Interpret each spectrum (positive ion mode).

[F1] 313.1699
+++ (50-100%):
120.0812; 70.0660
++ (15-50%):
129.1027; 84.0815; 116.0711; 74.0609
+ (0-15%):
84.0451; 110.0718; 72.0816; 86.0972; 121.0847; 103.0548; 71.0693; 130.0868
By mass alone: 120.0812 C8H10N+, 116.0711 C5H10NO2+, 86.0972 C5H12N+, 84.0815 C5H10N+, 84.0451 C4H6NO+, 74.0609 C3H8NO+, 72.0816 C4H10N+, 70.0660 C4H8N+. Possible markers: 120.0812 (phenylalanine immonium), 84.0815 (lysine or pipecolate immonium), 70.0660 (proline immonium). Formula candidates: C14H25N4O2S+ (91% of fragment height). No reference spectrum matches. RT = 6.5 min

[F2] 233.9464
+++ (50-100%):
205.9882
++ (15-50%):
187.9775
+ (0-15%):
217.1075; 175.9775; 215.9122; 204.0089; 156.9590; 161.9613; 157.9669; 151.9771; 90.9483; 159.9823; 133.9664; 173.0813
Reads as inorganic or metal-containing ion. RT = 0.9 min

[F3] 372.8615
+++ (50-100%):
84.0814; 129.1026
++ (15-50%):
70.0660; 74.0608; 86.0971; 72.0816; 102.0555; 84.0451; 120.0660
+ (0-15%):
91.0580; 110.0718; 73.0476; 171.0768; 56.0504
By mass alone: 120.0660 C4H10NO3+, 102.0555 C4H8NO2+, 86.0971 C5H12N+, 84.0814 C5H10N+, 84.0451 C4H6NO+, 74.0608 C3H8NO+, 72.0816 C4H10N+, 70.0660 C4H8N+. Possible markers: 86.0971 (leucine or isoleucine immonium), 84.0814 (lysine or pipecolate immonium), 84.0451 (glutamate or glutamine fragment). No formula scored well. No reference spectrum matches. RT = 6.5 min

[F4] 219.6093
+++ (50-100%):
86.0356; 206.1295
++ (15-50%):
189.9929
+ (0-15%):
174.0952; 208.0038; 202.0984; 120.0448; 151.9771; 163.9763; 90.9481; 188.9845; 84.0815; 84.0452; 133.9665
No formula scored well. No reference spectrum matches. RT = 6.5 min

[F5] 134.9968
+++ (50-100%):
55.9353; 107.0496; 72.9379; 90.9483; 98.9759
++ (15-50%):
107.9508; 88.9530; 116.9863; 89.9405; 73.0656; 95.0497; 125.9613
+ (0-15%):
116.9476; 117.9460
Reads as inorganic or metal-containing ion. RT = 1.7 min

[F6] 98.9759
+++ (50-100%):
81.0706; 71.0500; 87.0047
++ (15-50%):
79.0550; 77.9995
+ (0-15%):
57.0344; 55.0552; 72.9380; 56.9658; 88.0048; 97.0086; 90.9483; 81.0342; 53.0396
No formula scored well. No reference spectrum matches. RT = 1.7 min

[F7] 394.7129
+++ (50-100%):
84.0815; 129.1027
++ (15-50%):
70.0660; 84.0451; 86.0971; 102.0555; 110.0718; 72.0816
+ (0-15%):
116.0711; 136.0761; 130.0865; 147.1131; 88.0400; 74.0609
By mass alone: 147.1131 C6H15N2O2+, 116.0711 C5H10NO2+, 102.0555 C4H8NO2+, 86.0971 C5H12N+, 84.0815 C5H10N+, 84.0451 C4H6NO+, 72.0816 C4H10N+, 70.0660 C4H8N+. Possible markers: 86.0971 (leucine or isoleucine immonium), 84.0815 (lysine or pipecolate immonium), 84.0451 (glutamate or glutamine fragment). No formula scored well. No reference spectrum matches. RT = 6.5 min

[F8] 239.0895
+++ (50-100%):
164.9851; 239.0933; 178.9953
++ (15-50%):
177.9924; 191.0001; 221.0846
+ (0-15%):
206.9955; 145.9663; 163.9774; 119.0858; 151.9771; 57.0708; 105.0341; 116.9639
By mass alone: 57.0708 C4H9+. No formula scored well. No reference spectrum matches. RT = 6.0 min

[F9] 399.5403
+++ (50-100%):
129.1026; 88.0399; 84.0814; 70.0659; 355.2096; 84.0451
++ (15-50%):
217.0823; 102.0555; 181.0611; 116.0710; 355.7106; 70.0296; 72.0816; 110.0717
By mass alone: 116.0710 C5H10NO2+, 102.0555 C4H8NO2+, 88.0399 C3H6NO2+, 84.0814 C5H10N+, 84.0451 C4H6NO+, 72.0816 C4H10N+, 70.0659 C4H8N+, 70.0296 C3H4NO+. Possible markers: 84.0814 (lysine or pipecolate immonium), 84.0451 (glutamate or glutamine fragment), 70.0659 (proline immonium). No formula scored well. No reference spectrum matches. RT = 6.5 min

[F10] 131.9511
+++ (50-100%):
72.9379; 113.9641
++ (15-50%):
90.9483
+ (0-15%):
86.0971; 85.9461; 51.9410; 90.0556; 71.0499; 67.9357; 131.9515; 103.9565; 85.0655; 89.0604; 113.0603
Probably not a sample metabolite as such: iron adduct ion, FeC3H3NNa+. RT = 1.4 min

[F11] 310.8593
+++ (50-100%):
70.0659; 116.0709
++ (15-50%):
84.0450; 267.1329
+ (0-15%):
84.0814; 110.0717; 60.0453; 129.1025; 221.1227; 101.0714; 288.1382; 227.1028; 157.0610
By mass alone: 84.0814 C5H10N+, 84.0450 C4H6NO+, 70.0659 C4H8N+, 60.0453 C2H6NO+. Possible markers: 84.0450 (glutamate or glutamine fragment), 70.0659 (proline immonium). No formula scored well. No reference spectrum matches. RT = 6.5 min

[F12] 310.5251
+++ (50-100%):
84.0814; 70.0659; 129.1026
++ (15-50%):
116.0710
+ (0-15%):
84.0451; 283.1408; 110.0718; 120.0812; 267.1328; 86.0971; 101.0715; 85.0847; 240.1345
By mass alone: 86.0971 C5H12N+, 84.0814 C5H10N+, 84.0451 C4H6NO+, 70.0659 C4H8N+. Possible markers: 84.0814 (lysine or pipecolate immonium), 70.0659 (proline immonium). No formula scored well. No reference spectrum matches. RT = 6.5 min

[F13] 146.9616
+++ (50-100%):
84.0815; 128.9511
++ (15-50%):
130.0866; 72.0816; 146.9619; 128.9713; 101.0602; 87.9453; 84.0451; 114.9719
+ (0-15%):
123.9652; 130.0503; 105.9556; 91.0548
Precursor loses H2O to 128.9511. No formula scored well. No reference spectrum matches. RT = 6.0 min

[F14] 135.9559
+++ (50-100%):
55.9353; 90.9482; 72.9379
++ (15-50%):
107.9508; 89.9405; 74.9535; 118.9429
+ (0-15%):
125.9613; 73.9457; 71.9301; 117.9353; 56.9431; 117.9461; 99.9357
Reads as inorganic or metal-containing ion. RT = 2.1 min

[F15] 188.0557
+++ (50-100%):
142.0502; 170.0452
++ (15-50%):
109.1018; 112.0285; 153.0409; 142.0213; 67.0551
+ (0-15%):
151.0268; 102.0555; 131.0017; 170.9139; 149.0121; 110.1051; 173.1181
Precursor loses H2O to 170.0452, CH2O2 to 142.0502, C3H2O3 to 102.0555. Ion C7H10NO5+, likely [M+H]+ of C7H9NO5; structure open. RT = 4.5 min

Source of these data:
Organism or sample type: Mus musculus
Acquired on: Q-Exactive
Study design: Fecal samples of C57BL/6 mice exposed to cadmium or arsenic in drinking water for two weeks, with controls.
Method: nanoLC Q-Exactive positive DDA
Medium: drinking water
Strain: C57BL/6
Time: 2 weeks exposure
Material: feces
Project: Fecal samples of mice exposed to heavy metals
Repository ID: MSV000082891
